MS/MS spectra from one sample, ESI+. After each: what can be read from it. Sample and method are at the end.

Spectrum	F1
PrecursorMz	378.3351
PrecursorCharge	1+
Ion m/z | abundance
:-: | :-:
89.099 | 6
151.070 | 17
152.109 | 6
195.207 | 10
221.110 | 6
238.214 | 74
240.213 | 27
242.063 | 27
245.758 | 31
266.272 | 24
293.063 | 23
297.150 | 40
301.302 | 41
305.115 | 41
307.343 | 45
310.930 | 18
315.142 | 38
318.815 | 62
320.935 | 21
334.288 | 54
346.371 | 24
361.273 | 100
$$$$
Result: Ion formula probably C22H45NNaO2+. This ion alone may not settle the call. Some main peaks are unassigned, so the spectrum may be mixed. Retention time: 821 s.

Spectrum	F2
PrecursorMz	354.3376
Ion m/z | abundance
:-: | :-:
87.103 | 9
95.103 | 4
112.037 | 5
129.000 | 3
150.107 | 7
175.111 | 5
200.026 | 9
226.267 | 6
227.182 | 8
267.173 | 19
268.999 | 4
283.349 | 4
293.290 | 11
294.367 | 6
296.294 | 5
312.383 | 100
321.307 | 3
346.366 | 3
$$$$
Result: Ion formula probably C22H44NO2+. A better scan would help confirm this. Some main peaks are unassigned, so the spectrum may be mixed. Retention time: 848 s.

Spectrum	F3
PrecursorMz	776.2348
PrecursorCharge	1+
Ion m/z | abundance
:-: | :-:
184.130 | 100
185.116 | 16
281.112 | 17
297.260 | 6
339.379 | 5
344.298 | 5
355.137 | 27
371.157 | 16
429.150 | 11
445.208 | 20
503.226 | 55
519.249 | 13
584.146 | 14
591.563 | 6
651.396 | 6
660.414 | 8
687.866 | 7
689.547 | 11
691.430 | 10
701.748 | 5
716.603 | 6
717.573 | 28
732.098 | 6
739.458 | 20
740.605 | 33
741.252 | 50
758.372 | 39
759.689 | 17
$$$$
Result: Reads as siloxane background ion. A better scan would help confirm this. Estimated probability 0.93. Retention time: 835 s.

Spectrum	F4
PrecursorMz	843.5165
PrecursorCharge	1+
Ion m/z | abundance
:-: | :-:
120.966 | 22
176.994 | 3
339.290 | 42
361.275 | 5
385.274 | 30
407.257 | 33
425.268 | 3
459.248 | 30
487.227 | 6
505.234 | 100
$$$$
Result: Ion formula probably C46H77NaO10P+. Retention time: 833 s.
Annotated peaks: m/z 339.290 C21H39O3+; m/z 361.275 C23H37O3+; m/z 385.274 C25H37O3+; m/z 459.248 C21H41NaO7P+; m/z 487.227 C27H36O6P+; m/z 505.234 C25H39NaO7P+

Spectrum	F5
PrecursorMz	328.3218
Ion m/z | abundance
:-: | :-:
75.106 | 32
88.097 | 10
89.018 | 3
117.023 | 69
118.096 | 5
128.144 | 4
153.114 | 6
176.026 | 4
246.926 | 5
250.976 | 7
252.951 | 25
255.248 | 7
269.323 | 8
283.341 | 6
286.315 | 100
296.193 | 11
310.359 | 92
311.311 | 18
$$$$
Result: Ion formula probably C20H42NO2+. Some main peaks are unassigned, so the spectrum may be mixed. Retention time: 826 s.

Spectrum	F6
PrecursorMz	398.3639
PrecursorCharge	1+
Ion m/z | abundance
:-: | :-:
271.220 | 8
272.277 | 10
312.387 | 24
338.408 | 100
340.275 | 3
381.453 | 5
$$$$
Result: Composition C24H48NO3+; not identified further. A better scan would help confirm this. Some main peaks are unassigned, so the spectrum may be mixed. Retention time: 824 s.

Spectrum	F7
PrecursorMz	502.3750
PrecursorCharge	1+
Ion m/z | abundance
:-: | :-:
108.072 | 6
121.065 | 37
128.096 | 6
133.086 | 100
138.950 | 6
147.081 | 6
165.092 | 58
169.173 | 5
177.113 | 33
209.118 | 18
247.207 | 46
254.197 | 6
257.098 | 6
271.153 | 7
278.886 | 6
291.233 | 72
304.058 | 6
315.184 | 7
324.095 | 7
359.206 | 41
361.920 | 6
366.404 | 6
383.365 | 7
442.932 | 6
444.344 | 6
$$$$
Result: Tentatively CCCCCCCCCc1ccc(OCCOCCOCCOCCOCCOCCO)cc1 or a related isomer (C27H48O7, [M+NH4]+). Likely class: Benzene and substituted derivatives. Estimated probability 0.51. Retention time: 829 s.
Chance of each structure for C27H48O7 [M+NH4]+: CCCCCCCCCc1ccc(OCCOCCOCCOCCOCCOCCO)cc1, p=0.37; CCCCCCC(C)(C)c1ccc(OCCOCCOCCOCCOCCOCCO)cc1, p=0.29; CCC(C)CCC(CC)c1ccc(OCCOCCOCCOCCOCCOCCO)cc1, p=0.04; other, p=0.30
Annotated peaks: m/z 121.065 C8H9O+; m/z 147.081 C10H11O+; m/z 165.092 C10H13O2+; m/z 209.118 C12H17O3+; m/z 247.207 C17H27O+; m/z 359.206 C18H31O7+

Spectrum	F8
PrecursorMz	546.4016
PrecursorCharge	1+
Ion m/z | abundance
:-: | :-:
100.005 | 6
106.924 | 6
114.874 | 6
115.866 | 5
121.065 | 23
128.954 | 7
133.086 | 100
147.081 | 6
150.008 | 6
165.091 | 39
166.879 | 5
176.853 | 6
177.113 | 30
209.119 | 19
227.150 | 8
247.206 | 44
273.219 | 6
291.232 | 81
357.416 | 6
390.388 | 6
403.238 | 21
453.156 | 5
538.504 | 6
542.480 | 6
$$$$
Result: Tentatively CCCCCCCCCc1ccc(OCCOCCOCCOCCOCCOCCOCCO)cc1 or a related isomer (C29H52O8, [M+NH4]+). Estimated probability 0.51. Retention time: 817 s.
Chance of each structure for C29H52O8 [M+NH4]+: CCCCCCCCCc1ccc(OCCOCCOCCOCCOCCOCCOCCO)cc1, p=0.21; CCCCCCC(C)(C)c1ccc(OCCOCCOCCOCCOCCOCCOCCO)cc1, p=0.17; other, p=0.62
Annotated peaks: m/z 121.065 C8H9O+; m/z 147.081 C10H11O+; m/z 165.091 C10H13O2+; m/z 209.119 C15H15N+•; m/z 247.206 C17H27O+; m/z 291.232 C19H31O2+

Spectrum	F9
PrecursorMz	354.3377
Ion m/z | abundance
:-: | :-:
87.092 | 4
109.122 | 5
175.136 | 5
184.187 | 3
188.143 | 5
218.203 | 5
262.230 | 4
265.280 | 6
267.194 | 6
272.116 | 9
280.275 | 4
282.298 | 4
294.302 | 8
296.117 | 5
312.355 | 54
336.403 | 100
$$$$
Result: Ion formula probably C22H44NO2+. A better scan would help confirm this. Some main peaks are unassigned, so the spectrum may be mixed. Retention time: 817 s.

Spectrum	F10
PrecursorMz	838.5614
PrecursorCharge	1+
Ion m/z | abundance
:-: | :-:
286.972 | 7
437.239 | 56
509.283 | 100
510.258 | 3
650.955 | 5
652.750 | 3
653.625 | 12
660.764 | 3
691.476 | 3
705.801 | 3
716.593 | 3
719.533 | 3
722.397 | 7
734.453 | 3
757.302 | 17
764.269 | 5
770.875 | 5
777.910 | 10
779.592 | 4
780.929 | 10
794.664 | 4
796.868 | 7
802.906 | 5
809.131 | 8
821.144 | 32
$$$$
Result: Ion formula probably C46H81NO10P+. Retention time: 826 s.

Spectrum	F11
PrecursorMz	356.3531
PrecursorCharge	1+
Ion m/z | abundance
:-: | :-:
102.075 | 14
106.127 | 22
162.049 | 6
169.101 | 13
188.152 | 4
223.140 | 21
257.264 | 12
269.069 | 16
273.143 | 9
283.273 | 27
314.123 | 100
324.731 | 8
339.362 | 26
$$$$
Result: Ion formula probably C22H46NO2+. Some main peaks are unassigned, so the spectrum may be mixed. Retention time: 832 s.

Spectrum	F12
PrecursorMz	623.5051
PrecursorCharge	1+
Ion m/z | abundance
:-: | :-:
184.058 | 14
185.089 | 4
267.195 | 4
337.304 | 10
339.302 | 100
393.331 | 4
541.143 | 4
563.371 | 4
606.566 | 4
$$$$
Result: Ion formula probably C41H67O4+. A better scan would help confirm this. Retention time: 848 s.

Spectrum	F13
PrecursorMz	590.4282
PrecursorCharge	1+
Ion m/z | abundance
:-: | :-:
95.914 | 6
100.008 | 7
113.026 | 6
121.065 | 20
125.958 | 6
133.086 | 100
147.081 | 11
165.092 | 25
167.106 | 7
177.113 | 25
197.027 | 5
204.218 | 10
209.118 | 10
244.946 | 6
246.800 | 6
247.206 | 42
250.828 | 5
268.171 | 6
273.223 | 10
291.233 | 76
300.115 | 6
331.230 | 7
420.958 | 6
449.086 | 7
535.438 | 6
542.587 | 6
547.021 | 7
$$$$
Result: Tentatively CCCCCCCCCc1ccc(OCCOCCOCCOCCOCCOCCOCCOCCO)cc1 or a related isomer (C31H56O9, [M+NH4]+). Estimated probability 0.52. Retention time: 818 s.
Chance of each structure for C31H56O9 [M+NH4]+: CCCCCCCCCc1ccc(OCCOCCOCCOCCOCCOCCOCCOCCO)cc1, p=0.33; CCC(C)CCC(CC)c1ccc(OCCOCCOCCOCCOCCOCCOCCOCCO)cc1, p=0.04; CCCCCCC(C)(C)c1ccc(OCCOCCOCCOCCOCCOCCOCCOCCO)cc1, p=0.04; CCCCC(CCCC)c1ccc(OCCOCCOCCOCCOCCOCCOCCOCCO)cc1, p=0.03; other, p=0.56
Annotated peaks: m/z 121.065 C8H9O+; m/z 147.081 C10H11O+; m/z 165.092 C10H13O2+; m/z 209.118 C12H17O3+; m/z 247.206 C17H27O+; m/z 268.171 C18H22NO+; m/z 273.223 C19H29O+; m/z 291.233 C19H31O2+

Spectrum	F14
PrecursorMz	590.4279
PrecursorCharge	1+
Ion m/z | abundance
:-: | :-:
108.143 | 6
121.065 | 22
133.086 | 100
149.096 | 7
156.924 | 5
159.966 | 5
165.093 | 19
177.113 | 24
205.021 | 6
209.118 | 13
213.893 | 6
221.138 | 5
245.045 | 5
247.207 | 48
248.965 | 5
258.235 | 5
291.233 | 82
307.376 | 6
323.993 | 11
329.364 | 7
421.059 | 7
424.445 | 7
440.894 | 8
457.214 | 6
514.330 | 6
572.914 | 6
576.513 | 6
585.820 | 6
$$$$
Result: Tentatively CCCCCCCCCc1ccc(OCCOCCOCCOCCOCCOCCOCCOCCO)cc1 or a related isomer (C31H56O9, [M+NH4]+). Estimated probability 0.52. Retention time: 843 s.
Chance of each structure for C31H56O9 [M+NH4]+: CCCCCCCCCc1ccc(OCCOCCOCCOCCOCCOCCOCCOCCO)cc1, p=0.32; CCC(C)CCC(CC)c1ccc(OCCOCCOCCOCCOCCOCCOCCOCCO)cc1, p=0.04; CCCCCCC(C)(C)c1ccc(OCCOCCOCCOCCOCCOCCOCCOCCO)cc1, p=0.04; CCCCC(CCCC)c1ccc(OCCOCCOCCOCCOCCOCCOCCOCCO)cc1, p=0.03; other, p=0.57
Annotated peaks: m/z 121.065 C8H9O+; m/z 149.096 C10H13O+; m/z 209.118 C12H17O3+; m/z 247.207 C17H27O+; m/z 291.233 C19H31O2+

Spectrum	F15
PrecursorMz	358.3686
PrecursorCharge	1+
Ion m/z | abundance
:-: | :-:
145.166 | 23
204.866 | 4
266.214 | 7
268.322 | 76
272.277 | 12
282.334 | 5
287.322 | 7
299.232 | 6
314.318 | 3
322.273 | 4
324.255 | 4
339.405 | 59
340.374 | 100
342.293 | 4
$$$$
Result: Composition C22H48NO2+; not identified further. A better scan would help confirm this. Some main peaks are unassigned, so the spectrum may be mixed. Retention time: 851 s.

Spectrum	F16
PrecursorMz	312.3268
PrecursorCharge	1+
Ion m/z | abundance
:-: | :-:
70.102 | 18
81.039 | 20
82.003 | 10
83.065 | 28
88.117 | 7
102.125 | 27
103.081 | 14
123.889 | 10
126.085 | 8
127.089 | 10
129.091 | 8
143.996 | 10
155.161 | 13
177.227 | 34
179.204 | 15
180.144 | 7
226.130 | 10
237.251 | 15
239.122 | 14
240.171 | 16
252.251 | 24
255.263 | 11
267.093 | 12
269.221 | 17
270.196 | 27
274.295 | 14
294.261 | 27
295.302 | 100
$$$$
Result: Ion formula probably C20H42NO+. Some main peaks are unassigned, so the spectrum may be mixed. Retention time: 831 s.

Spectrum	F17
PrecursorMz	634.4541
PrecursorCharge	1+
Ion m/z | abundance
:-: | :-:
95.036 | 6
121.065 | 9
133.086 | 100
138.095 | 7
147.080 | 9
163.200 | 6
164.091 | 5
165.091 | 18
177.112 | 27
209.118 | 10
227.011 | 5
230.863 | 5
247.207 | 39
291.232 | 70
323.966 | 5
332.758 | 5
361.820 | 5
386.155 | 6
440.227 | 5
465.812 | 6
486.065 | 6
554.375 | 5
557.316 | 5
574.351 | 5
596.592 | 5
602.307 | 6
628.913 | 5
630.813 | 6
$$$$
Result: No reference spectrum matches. No confident formula. Low-mass fragments fit 133.086 C6H13O3+, 121.065 C8H9O+, 95.036 C3H3N4+. Possible markers: 133.086 (polyethylene glycol unit). Retention time: 849 s.

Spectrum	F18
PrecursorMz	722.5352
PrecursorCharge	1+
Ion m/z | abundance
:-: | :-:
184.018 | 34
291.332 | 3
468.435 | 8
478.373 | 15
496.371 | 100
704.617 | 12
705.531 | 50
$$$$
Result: Ion formula probably C38H77NO9P+. A better scan would help confirm this. Retention time: 821 s.

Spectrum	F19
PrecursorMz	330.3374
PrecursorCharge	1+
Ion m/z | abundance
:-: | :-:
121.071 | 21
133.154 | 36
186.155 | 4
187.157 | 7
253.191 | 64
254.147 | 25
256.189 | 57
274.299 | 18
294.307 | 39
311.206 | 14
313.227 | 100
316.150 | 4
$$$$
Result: Composition C20H44NO2+; not identified further. Some main peaks are unassigned, so the spectrum may be mixed. Retention time: 850 s.

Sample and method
Sample origin: Homo sapiens
Acquired on: LTQ Orbitrap Velos
Study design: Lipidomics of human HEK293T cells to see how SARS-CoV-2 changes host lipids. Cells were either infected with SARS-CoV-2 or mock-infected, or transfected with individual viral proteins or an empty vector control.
This injection: time: 48 h; treatment: viral protein orf8 plasmid; material: cells; strain: HEK293T
Dataset: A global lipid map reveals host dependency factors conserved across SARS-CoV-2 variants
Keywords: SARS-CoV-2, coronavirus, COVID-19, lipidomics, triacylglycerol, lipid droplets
